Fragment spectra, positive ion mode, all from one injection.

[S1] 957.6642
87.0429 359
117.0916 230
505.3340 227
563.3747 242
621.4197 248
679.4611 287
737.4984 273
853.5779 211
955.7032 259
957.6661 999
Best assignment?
Unassigned. RT 590 s.

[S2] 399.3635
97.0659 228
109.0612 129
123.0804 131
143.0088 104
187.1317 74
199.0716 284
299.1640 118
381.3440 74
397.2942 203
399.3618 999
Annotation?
Ion formula C28H47O+; adduct and structure open. This scan alone may not settle the call. RT 576 s.

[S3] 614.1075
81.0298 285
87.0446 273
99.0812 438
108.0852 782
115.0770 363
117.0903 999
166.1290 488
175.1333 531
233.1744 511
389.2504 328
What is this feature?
Not annotated. RT 574 s.

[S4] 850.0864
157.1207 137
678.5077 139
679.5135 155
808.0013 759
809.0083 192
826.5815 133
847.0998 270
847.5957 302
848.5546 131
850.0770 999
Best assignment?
No annotation. RT 588 s.

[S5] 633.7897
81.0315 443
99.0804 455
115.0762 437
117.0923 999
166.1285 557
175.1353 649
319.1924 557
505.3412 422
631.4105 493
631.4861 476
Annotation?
Low-mass fragments fit 99.0804 C6H11O+. RT 585 s.

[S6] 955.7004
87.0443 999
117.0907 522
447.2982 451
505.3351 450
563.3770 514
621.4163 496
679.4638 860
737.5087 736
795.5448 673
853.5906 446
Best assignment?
Low-mass fragments fit 117.0907 C6H13O2+, 87.0443 C4H7O2+. RT 589 s.

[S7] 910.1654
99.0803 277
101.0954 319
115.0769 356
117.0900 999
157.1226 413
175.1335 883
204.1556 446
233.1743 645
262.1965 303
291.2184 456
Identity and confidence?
Low-mass fragments fit 157.1226 C9H17O2+, 99.0803 C6H11O+. RT 572 s.

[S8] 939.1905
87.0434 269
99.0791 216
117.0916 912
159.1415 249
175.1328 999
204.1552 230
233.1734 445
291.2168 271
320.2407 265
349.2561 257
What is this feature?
Unknown. RT 587 s.

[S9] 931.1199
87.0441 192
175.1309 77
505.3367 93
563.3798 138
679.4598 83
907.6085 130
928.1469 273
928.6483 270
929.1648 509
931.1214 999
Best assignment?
Low-mass fragments fit 87.0441 C4H7O2+. RT 578 s.

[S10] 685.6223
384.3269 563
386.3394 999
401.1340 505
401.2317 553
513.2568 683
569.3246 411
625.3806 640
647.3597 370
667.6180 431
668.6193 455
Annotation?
Tentative composition C44H81N2O3+. This scan alone may not settle the call. Much of the strong signal is not assigned to this ion. RT 575 s.

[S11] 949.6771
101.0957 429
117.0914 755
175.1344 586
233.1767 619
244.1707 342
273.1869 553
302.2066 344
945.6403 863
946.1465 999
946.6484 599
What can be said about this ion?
Low-mass fragments fit 117.0914 C6H13O2+, 101.0957 C6H13O+. RT 582 s.

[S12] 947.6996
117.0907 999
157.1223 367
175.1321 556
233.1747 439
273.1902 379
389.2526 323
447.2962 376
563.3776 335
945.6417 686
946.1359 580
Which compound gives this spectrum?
Low-mass fragments fit 157.1223 C9H17O2+, 117.0907 C6H13O2+. RT 585 s.

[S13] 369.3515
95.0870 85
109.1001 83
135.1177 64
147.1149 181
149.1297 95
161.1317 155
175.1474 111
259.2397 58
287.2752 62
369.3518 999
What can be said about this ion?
Ion formula C27H45+; adduct and structure open. RT 576 s.

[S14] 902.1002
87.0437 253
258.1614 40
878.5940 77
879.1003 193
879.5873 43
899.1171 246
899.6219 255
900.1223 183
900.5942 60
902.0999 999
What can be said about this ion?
Low-mass fragments fit 87.0437 C4H7O2+. RT 571 s.

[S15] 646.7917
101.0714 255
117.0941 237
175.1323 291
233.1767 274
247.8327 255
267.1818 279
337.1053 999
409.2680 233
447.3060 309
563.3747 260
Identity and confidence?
Low-mass fragments fit 101.0714 C4H9N2O+. RT 584 s.

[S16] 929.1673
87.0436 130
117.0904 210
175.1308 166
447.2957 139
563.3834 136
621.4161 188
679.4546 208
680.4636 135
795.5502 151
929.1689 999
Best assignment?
Low-mass fragments fit 87.0436 C4H7O2+. RT 571 s.

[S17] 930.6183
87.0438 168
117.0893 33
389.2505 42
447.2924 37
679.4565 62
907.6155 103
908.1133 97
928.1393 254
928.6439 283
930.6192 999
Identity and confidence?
Low-mass fragments fit 87.0438 C4H7O2+. RT 581 s.

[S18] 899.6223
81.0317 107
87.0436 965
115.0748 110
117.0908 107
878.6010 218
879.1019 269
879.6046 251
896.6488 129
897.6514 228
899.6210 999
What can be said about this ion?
Low-mass fragments fit 117.0908 C6H13O2+, 87.0436 C4H7O2+. RT 571 s.

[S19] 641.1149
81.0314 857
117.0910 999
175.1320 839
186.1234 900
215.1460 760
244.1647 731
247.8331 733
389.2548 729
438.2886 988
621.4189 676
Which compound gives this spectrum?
Tentative composition C30H25O16+. This scan alone may not settle the call. Much of the strong signal is not assigned to this ion. RT 586 s.

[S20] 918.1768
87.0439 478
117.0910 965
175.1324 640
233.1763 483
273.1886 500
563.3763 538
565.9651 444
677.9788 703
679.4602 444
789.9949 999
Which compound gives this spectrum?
Low-mass fragments fit 117.0910 C6H13O2+, 87.0439 C4H7O2+. RT 576 s.

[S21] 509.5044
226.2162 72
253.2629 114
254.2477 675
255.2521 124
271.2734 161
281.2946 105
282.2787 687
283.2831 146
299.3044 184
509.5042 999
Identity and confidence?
[M+H]+ of C32H64N2O2; a weak lead is N-[2-(tetradecanoylamino)ethyl]hexadecanamide, CCCCCCCCCCCCCCCC(=O)NCCNC(=O)CCCCCCCCCCCCC or something close to it. Likely class: Fatty Acyls. RT 581 s.
Candidates for C32H64N2O2 [M+H]+, with the chance of each: N-[2-(tetradecanoylamino)ethyl]hexadecanamide, CCCCCCCCCCCCCCCC(=O)NCCNC(=O)CCCCCCCCCCCCC 0.50; not listed 0.50
Peak formulas, by exact mass: 226.2162 C14H28NO+; 253.2629 C16H33N2+; 254.2477 C16H32NO+; 271.2734 C16H35N2O+; 281.2946 C18H37N2+; 282.2787 C18H36NO+; 509.5042 precursor

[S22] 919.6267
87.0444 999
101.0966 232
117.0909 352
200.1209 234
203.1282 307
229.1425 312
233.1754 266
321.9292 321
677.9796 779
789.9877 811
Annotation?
Low-mass fragments fit 117.0909 C6H13O2+, 87.0444 C4H7O2+. RT 580 s.

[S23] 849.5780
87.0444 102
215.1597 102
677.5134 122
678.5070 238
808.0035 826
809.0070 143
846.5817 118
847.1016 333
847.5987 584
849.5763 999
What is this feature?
Low-mass fragments fit 87.0444 C4H7O2+. RT 588 s.

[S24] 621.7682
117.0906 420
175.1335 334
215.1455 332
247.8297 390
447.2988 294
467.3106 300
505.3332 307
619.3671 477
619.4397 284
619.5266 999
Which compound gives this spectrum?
Low-mass fragments fit 117.0906 C6H13O2+. RT 575 s.

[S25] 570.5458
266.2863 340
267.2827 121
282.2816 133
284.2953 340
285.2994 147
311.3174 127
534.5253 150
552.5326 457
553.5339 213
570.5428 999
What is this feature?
Ion formula C35H72NO4+; adduct and structure open. RT 581 s.

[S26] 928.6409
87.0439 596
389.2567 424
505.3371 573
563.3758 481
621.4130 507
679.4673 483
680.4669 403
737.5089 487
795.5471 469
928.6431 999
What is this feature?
Low-mass fragments fit 87.0439 C4H7O2+. RT 578 s.

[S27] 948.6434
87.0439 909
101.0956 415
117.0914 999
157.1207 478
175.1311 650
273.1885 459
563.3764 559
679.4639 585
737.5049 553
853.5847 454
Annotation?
Low-mass fragments fit 101.0956 C6H13O+, 87.0439 C4H7O2+. RT 590 s.

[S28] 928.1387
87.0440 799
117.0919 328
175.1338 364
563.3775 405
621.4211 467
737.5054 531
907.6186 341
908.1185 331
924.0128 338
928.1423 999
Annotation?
Low-mass fragments fit 87.0440 C4H7O2+. RT 578 s.

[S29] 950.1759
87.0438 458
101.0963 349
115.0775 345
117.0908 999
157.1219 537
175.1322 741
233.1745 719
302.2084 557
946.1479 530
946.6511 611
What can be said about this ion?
Low-mass fragments fit 157.1219 C9H17O2+, 117.0908 C6H13O2+, 101.0963 C6H13O+, 87.0438 C4H7O2+. RT 582 s.

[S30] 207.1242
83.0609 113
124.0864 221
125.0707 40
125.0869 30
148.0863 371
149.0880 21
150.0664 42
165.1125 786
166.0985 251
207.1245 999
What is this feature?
Ion formula C10H15N4O+; adduct and structure open. This scan alone may not settle the call. RT 574 s.
Peak formulas, by exact mass: 83.0609 C4H7N2+ (C6H8N2O lost); 124.0864 C6H10N3+ (C4H5NO lost); 125.0707 C6H9N2O+ (C4H6N2 lost); 148.0863 C8H10N3+ (C2H5NO lost); 150.0664 C7H8N3O+ (C3H7N lost); 165.1125 C8H13N4+ (C2H2O lost); 207.1245 precursor

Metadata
Organism or sample type: Homo sapiens
Instrument: maXis
Study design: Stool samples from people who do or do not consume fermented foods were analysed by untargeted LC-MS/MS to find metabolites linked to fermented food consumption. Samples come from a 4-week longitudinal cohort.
Run details: material: feces
Project: Danone fermentation study
